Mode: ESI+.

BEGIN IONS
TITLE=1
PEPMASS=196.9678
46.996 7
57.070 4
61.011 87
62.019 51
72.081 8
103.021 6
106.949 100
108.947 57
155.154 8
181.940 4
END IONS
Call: Formula: undetermined. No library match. Elutes at 15.1 min.

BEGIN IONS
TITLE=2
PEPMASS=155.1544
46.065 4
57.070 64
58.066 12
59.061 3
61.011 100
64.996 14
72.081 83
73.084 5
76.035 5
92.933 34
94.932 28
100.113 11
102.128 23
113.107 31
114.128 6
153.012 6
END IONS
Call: Precursor loses C3H6 to 113.107. Fragments with one fitting formula: 114.128 C7H16N+, 113.107 C6H13N2+, 102.128 C6H16N+, 100.113 C6H14N+, 72.081 C4H10N+, 58.066 C3H8N+, 57.070 C4H9+. Formula: undetermined. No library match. Elutes at 14.0 min.

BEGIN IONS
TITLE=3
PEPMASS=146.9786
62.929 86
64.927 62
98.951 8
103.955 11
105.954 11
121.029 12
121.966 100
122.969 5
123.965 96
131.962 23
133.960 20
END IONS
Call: Likely inorganic or metal-containing ion. Elutes at 14.2 min.

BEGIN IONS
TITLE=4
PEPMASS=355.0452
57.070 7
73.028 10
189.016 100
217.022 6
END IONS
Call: Fragments with one fitting formula: 73.028 C3H5O2+, 57.070 C4H9+. Formula: undetermined. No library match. Elutes at 14.6 min.

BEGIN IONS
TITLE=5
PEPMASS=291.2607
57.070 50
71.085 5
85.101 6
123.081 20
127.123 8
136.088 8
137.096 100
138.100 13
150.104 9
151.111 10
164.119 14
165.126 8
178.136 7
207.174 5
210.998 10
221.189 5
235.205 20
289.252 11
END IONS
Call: Fragments with one fitting formula: 85.101 C6H13+, 71.085 C5H11+, 57.070 C4H9+. Formula: undetermined. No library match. Elutes at 14.3 min.

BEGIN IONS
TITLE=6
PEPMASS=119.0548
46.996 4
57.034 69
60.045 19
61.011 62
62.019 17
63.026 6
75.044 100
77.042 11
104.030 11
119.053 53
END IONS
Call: Formula: undetermined. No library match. Elutes at 15.0 min.

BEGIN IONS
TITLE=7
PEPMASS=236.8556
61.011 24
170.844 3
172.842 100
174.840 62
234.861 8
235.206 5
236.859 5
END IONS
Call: Likely inorganic or metal-containing ion. Elutes at 15.1 min.

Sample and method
Organism or sample type: Taonia atomaria
MS platform: LCMS-qTOF
Preparation in this study: Algal surface extracted for 5 seconds with methanol; analysed by LC-qTOF mass spectrometry.
Extract: methanol, 5 s surface rinse
Material: algal surface extract
Study: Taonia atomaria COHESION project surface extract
Keywords: Seaweed, Surface, Brown algae, Surface metabolites
